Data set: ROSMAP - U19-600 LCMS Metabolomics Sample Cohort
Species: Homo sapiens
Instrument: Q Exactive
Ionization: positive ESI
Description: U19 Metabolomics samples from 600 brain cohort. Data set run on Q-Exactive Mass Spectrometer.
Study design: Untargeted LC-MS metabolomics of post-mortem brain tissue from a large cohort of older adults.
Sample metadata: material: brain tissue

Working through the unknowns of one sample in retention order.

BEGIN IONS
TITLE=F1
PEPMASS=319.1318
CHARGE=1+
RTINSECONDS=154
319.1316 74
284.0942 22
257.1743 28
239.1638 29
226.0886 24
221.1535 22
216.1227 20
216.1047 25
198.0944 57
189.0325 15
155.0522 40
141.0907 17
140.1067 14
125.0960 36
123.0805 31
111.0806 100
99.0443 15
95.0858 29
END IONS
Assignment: Ion formula probably C13H23N2O5S+.
Chance of each structure for C13H22N2O5S [M+H]+: O=C(O)CCCCCCC1NC(C(=O)NCC(=O)O)CS1 (in silico), p=12%; something else, p=88%
Peak formulas, by exact mass: 319.1316 C13H23N2O5S+ precursor; 216.1227 C10H18NO4+ loss of C3H5NOS; 216.1047 C10H18NO2S+ loss of C3H5NO3; 198.0944 C10H16NOS+ loss of C3H7NO4; 189.0325 C6H9N2O3S+ loss of C7H14O2; 155.0522 C8H11OS+ loss of C5H12N2O4; 141.0907 C8H13O2+ loss of C5H10N2O3S; 140.1067 C8H14NO+ loss of C5H9NO4S; 125.0960 C8H13O+ loss of C5H10N2O4S; 123.0805 C8H11O+ loss of C5H12N2O4S; 111.0806 C7H11O+; 99.0443 C5H7O2+; 95.0858 C7H11+

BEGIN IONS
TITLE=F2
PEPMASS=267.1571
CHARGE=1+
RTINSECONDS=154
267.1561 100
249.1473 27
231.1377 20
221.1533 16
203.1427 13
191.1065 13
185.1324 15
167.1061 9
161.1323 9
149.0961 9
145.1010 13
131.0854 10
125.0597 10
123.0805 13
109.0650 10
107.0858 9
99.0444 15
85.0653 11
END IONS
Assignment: Precursor loses H2O to 249.1473, 2 H2O to 231.1377, CH2O2 to 221.1533, CH2O2 + H2O to 203.1427. By mass alone: 161.1323 C12H17+, 149.0961 C10H13O+, 145.1010 C11H13+, 131.0854 C10H11+, 125.0597 C7H9O2+, 99.0444 C5H7O2+, 85.0653 C5H9O+.

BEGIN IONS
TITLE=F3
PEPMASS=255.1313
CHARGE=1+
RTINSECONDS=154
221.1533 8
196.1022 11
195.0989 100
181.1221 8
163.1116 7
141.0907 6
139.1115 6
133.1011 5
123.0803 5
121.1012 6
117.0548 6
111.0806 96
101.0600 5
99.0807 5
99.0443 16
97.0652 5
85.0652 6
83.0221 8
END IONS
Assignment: Ion formula probably C10H20N2NaO4+. This spectrum alone may not be enough to confirm it.
Peak formulas, by exact mass: 195.0989 C9H16NaO3+ loss of CH4N2O; 141.0907 C8H13O2+ loss of C2H7N2NaO2; 139.1115 C9H15O+ loss of CH5N2NaO3; 133.1011 C10H13+ loss of H7N2NaO4; 123.0803 C8H11O+ loss of C2H9N2NaO3; 121.1012 C9H13+ loss of CH7N2NaO4; 117.0548 C5H9O3+ loss of C5H11N2NaO; 111.0806 C7H11O+ loss of C3H9N2NaO3; 101.0600 C5H9O2+ loss of C5H11N2NaO2; 99.0807 C6H11O+ loss of C4H9N2NaO3; 99.0443 C5H7O2+ loss of C5H13N2NaO2; 97.0652 C6H9O+ loss of C4H11N2NaO3; 85.0652 C5H9O+ loss of C5H11N2NaO3

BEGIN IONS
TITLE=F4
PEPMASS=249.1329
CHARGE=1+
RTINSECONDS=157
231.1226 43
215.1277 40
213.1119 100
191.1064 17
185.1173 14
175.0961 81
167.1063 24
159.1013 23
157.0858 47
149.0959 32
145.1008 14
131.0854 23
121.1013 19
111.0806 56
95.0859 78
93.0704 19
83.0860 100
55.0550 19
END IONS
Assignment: Tentatively the lipid MG 8:1;O2 (C11H20O6, [M+H]+).
Peak formulas, by exact mass: 231.1226 C11H19O5+ loss of H2O; 213.1119 C11H17O4+ loss of 2 H2O; 185.1173 C10H17O3+ loss of CH2O2 + H2O; 175.0961 C8H15O4+ loss of C3H6O2; 167.1063 C10H15O2+ loss of CH6O4; 159.1013 C8H15O3+ loss of C3H6O3; 157.0858 C8H13O3+ loss of C3H8O3; 149.0959 C10H13O+ loss of CH8O5; 131.0854 C10H11+ loss of CH10O6; 121.1013 C9H13+ loss of C2H8O6; 111.0806 C7H11O+ loss of C4H10O5; 95.0859 C7H11+ loss of C4H10O6; 93.0704 C7H9+ loss of C4H12O6; 83.0860 C6H11+ loss of C5H10O6; 55.0550 C4H7+ loss of C7H14O6

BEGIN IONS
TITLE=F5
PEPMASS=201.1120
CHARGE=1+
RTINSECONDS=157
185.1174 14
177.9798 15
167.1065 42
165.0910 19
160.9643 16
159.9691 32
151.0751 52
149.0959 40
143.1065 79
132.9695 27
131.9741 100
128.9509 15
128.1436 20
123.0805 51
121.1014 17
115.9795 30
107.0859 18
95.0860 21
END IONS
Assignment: Likely formula C10H16O4 ([M+H]+, ion C10H17O4+).

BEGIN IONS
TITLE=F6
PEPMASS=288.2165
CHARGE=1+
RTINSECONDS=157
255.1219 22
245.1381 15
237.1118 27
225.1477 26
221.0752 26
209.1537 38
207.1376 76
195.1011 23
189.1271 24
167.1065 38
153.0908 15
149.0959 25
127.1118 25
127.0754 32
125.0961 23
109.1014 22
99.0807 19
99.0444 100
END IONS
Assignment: Likely formula C15H26O4 ([M+NH4]+, ion C15H30NO4+).
Peak formulas, by exact mass: 209.1537 C13H21O2+ loss of C2H9NO2; 207.1376 C13H19O2+ loss of C2H11NO2; 189.1271 C13H17O+ loss of C2H13NO3; 153.0908 C9H13O2+ loss of C6H17NO2; 149.0959 C10H13O+ loss of C5H17NO3; 127.1118 C8H15O+ loss of C7H15NO3; 127.0754 C7H11O2+ loss of C8H19NO2; 125.0961 C8H13O+ loss of C7H17NO3; 109.1014 C8H13+ loss of C7H17NO4; 99.0807 C6H11O+ loss of C9H19NO3; 99.0444 C5H7O2+ loss of C10H23NO2

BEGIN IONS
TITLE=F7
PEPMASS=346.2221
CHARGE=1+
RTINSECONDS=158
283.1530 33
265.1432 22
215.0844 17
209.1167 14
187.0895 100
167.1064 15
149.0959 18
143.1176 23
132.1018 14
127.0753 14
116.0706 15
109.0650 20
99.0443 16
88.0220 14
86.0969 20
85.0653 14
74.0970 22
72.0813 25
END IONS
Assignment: The ion is C17H32NO6+. A better scan would help confirm this.
Peak formulas, by exact mass: 265.1432 C15H21O4+ loss of C2H11NO2; 167.1064 C10H15O2+ loss of C7H17NO4; 149.0959 C10H13O+ loss of C7H19NO5; 127.0753 C7H11O2+; 109.0650 C7H9O+; 99.0443 C5H7O2+; 85.0653 C5H9O+

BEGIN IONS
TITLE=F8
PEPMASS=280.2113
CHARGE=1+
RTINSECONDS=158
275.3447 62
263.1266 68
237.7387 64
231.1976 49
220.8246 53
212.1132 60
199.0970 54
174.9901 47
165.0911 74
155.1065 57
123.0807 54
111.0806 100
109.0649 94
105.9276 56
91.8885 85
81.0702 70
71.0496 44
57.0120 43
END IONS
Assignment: The ion is C13H30NO5+. Another ion of the same compound would help confirm this. Much of the strong signal is not assigned to this ion.

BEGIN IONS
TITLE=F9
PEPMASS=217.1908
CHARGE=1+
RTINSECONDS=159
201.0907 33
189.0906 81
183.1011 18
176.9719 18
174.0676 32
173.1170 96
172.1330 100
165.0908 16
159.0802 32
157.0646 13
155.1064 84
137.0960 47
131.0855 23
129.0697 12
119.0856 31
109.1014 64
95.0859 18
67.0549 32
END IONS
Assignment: Ion formula probably C11H25N2O2+. Another ion of the same compound would help confirm this. Much of the strong signal is not assigned to this ion.

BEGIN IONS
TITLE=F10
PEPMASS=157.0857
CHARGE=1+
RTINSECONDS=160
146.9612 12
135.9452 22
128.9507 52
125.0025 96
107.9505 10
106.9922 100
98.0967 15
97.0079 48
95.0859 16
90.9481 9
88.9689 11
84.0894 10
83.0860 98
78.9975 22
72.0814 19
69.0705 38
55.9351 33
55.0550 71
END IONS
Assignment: Likely formula C8H12O3 ([M+H]+, ion C8H13O3+). Much of the strong signal is not assigned to this ion.

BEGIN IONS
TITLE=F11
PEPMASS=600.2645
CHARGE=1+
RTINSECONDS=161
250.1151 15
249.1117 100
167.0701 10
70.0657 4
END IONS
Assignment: Likely Lyoniresinol 9'-glucoside, COc1cc(C2c3c(cc(OC)c(O)c3OC)CC(CO)C2COC2OC(CO)C(O)C(O)C2O)cc(OC)c1O or a close isomer (C28H38O13, [M+NH4]+). Class: Lignan glycosides.
Chance of each structure for C28H38O13 [M+NH4]+: Lyoniresinol 9'-glucoside, COc1cc(C2c3c(cc(OC)c(O)c3OC)CC(CO)C2COC2OC(CO)C(O)C(O)C2O)cc(OC)c1O, p=36%; 5,5'-Dimethoxylariciresinol 4-O-glucoside, COc1cc(CC2COC(c3cc(OC)c(OC4OC(CO)C(O)C(O)C4O)c(OC)c3)C2CO)cc(OC)c1O, p=4%; something else, p=60%
Peak formulas, by exact mass: 249.1117 C14H17O4+; 167.0701 C9H11O3+

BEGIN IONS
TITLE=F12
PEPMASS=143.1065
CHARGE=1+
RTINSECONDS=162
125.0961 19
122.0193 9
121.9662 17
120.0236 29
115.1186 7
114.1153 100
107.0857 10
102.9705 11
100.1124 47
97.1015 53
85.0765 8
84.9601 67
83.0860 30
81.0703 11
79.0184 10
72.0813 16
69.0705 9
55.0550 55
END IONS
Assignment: Likely formula C8H14O2 ([M+H]+, ion C8H15O2+). Much of the strong signal is not assigned to this ion.

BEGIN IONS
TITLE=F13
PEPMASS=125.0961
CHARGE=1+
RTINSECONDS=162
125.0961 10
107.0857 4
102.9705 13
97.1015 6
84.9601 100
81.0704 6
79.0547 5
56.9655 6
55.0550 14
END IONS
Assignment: Likely formula C8H12O ([M+H]+, ion C8H13O+). Much of the strong signal is not assigned to this ion.

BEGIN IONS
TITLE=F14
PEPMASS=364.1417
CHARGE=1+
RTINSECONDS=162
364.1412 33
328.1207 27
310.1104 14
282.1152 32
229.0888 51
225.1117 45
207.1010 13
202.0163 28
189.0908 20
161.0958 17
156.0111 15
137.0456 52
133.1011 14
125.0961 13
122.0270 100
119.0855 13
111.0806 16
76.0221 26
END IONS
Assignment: Likely formula C15H25NO7S ([M+H]+, ion C15H26NO7S+).
Peak formulas, by exact mass: 364.1412 C15H26NO7S+ precursor; 310.1104 C15H20NO4S+ loss of 3 H2O; 282.1152 C14H20NO3S+ loss of CH6O4; 229.0888 C11H17O3S+ loss of C4H9NO4; 225.1117 C12H17O4+ loss of C3H9NO3S; 207.1010 C12H15O3+ loss of C3H11NO4S; 202.0163 C7H8NO4S+ loss of C8H18O3; 189.0908 C12H13O2+ loss of C3H13NO5S; 161.0958 C11H13O+; 156.0111 C6H6NO2S+; 137.0456 C4H9O5+; 133.1011 C10H13+; 125.0961 C8H13O+; 122.0270 C3H8NO2S+; 119.0855 C9H11+; 111.0806 C7H11O+; 76.0221 C2H6NS+

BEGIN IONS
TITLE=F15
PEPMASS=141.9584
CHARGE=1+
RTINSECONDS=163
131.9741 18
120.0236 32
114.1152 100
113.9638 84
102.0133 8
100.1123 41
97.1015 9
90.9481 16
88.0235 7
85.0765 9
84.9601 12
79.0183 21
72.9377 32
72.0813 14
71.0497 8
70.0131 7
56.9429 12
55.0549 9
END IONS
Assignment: Likely iron adduct ion: FeC3H4NO2+. A better scan would help confirm this.

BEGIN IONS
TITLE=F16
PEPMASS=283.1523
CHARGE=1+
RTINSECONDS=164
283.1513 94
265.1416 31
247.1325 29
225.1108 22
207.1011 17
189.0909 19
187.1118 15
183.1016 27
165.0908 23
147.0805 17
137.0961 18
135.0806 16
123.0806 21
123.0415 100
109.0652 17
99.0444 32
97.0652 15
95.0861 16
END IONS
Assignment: Precursor loses H2O to 265.1416, 2 H2O to 247.1325, C6H10O4 to 137.0961. By mass alone: 137.0961 C9H13O+, 135.0806 C9H11O+, 123.0806 C8H11O+, 99.0444 C5H7O2+, 97.0652 C6H9O+, 95.0861 C7H11+.

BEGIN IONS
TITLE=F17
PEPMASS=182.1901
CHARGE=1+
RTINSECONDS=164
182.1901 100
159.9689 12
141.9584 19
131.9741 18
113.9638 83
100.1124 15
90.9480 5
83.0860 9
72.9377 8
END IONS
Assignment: The ion is C12H24N+. Much of the strong signal is not assigned to this ion.

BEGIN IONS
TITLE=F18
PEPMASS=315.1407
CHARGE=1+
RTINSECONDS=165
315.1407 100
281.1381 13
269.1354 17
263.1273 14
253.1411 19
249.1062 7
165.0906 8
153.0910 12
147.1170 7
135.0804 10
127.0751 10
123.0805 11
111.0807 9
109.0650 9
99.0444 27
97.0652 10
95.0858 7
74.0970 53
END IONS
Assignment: The ion is C13H24NaO7+. Another ion of the same compound would help confirm this.
Peak formulas, by exact mass: 315.1407 C13H24NaO7+ precursor; 269.1354 C12H22NaO5+ loss of CH2O2; 253.1411 C12H22NaO4+ loss of CH2O3; 165.0906 C10H13O2+ loss of C3H11NaO5; 153.0910 C9H13O2+ loss of C4H11NaO5; 147.1170 C11H15+ loss of C2H9NaO7; 135.0804 C9H11O+ loss of C4H13NaO6; 127.0751 C7H11O2+ loss of C6H13NaO5; 123.0805 C8H11O+ loss of C5H13NaO6; 111.0807 C7H11O+; 109.0650 C7H9O+; 99.0444 C5H7O2+; 97.0652 C6H9O+; 95.0858 C7H11+

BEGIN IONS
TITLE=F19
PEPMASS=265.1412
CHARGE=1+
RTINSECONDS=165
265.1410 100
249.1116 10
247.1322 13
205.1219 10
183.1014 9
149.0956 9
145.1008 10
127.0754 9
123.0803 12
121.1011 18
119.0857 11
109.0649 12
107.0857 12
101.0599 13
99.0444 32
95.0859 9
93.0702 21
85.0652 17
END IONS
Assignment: Ion formula probably C13H22NaO4+. Another ion of the same compound would help confirm this.
Peak formulas, by exact mass: 265.1410 C13H22NaO4+ precursor; 205.1219 C13H17O2+ loss of H5NaO2; 183.1014 C10H15O3+ loss of C3H7NaO; 149.0956 C10H13O+ loss of C3H9NaO3; 145.1008 C11H13+ loss of C2H9NaO4; 127.0754 C7H11O2+ loss of C6H11NaO2; 123.0803 C8H11O+ loss of C5H11NaO3; 121.1011 C9H13+ loss of C4H9NaO4; 119.0857 C9H11+ loss of C4H11NaO4; 109.0649 C7H9O+ loss of C6H13NaO3; 107.0857 C8H11+ loss of C5H11NaO4; 101.0599 C5H9O2+ loss of C8H13NaO2; 99.0444 C5H7O2+ loss of C8H15NaO2; 95.0859 C7H11+ loss of C6H11NaO4; 93.0702 C7H9+ loss of C6H13NaO4; 85.0652 C5H9O+ loss of C8H13NaO3

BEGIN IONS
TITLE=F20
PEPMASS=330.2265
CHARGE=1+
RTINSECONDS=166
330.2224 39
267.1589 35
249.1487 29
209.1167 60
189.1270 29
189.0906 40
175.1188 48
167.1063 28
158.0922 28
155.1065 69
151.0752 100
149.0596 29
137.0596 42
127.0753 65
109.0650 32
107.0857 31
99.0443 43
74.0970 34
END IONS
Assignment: Ion formula probably C17H32NO5+.
Peak formulas, by exact mass: 267.1589 C15H23O4+ loss of C2H9NO; 249.1487 C15H21O3+ loss of C2H11NO2; 167.1063 C10H15O2+ loss of C7H17NO3; 155.1065 C9H15O2+ loss of C8H17NO3; 151.0752 C9H11O2+ loss of C8H21NO3; 149.0596 C9H9O2+ loss of C8H23NO3; 137.0596 C8H9O2+ loss of C9H23NO3; 127.0753 C7H11O2+; 109.0650 C7H9O+; 107.0857 C8H11+; 99.0443 C5H7O2+

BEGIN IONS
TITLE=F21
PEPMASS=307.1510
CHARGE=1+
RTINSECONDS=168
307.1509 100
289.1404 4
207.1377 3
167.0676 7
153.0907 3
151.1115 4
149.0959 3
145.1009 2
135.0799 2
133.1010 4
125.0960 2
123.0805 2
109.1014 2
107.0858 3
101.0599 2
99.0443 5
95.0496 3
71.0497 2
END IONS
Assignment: Ion formula probably C15H24NaO5+.
Peak formulas, by exact mass: 307.1509 C15H24NaO5+ precursor; 289.1404 C15H22NaO4+ loss of H2O; 207.1377 C13H19O2+ loss of C2H5NaO3; 167.0676 C7H12NaO3+ loss of C8H12O2; 153.0907 C9H13O2+ loss of C6H11NaO3; 151.1115 C10H15O+ loss of C5H9NaO4; 149.0959 C10H13O+ loss of C5H11NaO4; 145.1009 C11H13+ loss of C4H11NaO5; 135.0799 C9H11O+ loss of C6H13NaO4; 133.1010 C10H13+ loss of C5H11NaO5; 125.0960 C8H13O+ loss of C7H11NaO4; 123.0805 C8H11O+ loss of C7H13NaO4; 109.1014 C8H13+ loss of C7H11NaO5; 107.0858 C8H11+; 101.0599 C5H9O2+; 99.0443 C5H7O2+; 95.0496 C6H7O+; 71.0497 C4H7O+

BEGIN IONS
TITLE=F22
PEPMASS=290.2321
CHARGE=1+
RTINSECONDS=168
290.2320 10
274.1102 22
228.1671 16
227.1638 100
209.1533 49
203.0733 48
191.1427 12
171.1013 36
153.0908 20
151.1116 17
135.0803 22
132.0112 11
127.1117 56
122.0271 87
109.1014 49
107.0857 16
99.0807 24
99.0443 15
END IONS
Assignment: Likely formula C15H28O4 ([M+NH4]+, ion C15H32NO4+).
Peak formulas, by exact mass: 290.2320 C15H32NO4+ precursor; 227.1638 C13H23O3+ loss of C2H9NO; 209.1533 C13H21O2+ loss of C2H11NO2; 191.1427 C13H19O+ loss of C2H13NO3; 153.0908 C9H13O2+ loss of C6H19NO2; 151.1116 C10H15O+ loss of C5H17NO3; 135.0803 C9H11O+ loss of C6H21NO3; 127.1117 C8H15O+ loss of C7H17NO3; 109.1014 C8H13+ loss of C7H19NO4; 107.0857 C8H11+ loss of C7H21NO4; 99.0807 C6H11O+ loss of C9H21NO3; 99.0443 C5H7O2+ loss of C10H25NO2

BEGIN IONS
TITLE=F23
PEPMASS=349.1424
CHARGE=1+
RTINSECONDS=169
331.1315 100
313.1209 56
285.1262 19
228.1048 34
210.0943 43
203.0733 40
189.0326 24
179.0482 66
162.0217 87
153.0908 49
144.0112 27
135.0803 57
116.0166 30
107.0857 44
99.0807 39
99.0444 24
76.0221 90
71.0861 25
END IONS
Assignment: Likely formula C14H24N2O6S ([M+H]+, ion C14H25N2O6S+). Class: Carboxylic acids and derivatives.
Chance of each structure for C14H24N2O6S [M+H]+: CCCCCC(=O)C(CC(=O)O)SCC(N)C(=O)NCC(=O)O (in silico), p=10%; something else, p=90%
Peak formulas, by exact mass: 285.1262 C13H21N2O3S+ loss of CH2O2 + H2O; 228.1048 C11H18NO2S+ loss of C3H7NO4; 210.0943 C11H16NOS+ loss of C3H9NO5; 203.0733 C9H15O3S+ loss of C5H10N2O3; 189.0326 C6H9N2O3S+ loss of C8H16O3; 179.0482 C5H11N2O3S+ loss of C9H14O3; 162.0217 C5H8NO3S+ loss of C9H17NO3; 153.0908 C9H13O2+ loss of C5H12N2O4S; 144.0112 C5H6NO2S+; 135.0803 C9H11O+; 116.0166 C4H6NOS+; 107.0857 C8H11+; 99.0807 C6H11O+; 99.0444 C5H7O2+; 76.0221 C2H6NS+; 71.0861 C5H11+

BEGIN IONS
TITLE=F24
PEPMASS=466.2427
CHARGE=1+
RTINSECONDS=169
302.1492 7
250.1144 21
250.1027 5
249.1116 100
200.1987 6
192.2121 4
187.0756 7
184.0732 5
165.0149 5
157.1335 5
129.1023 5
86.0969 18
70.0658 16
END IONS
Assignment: Ion formula probably C24H36NO8+. A better scan would help confirm this.
Peak formulas, by exact mass: 249.1116 C14H17O4+; 187.0756 C12H11O2+

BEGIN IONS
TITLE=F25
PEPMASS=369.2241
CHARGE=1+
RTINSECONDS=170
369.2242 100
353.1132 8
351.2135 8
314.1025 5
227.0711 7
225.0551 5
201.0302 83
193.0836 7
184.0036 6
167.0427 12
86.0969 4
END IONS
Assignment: Ion formula probably C18H34NaO6+.
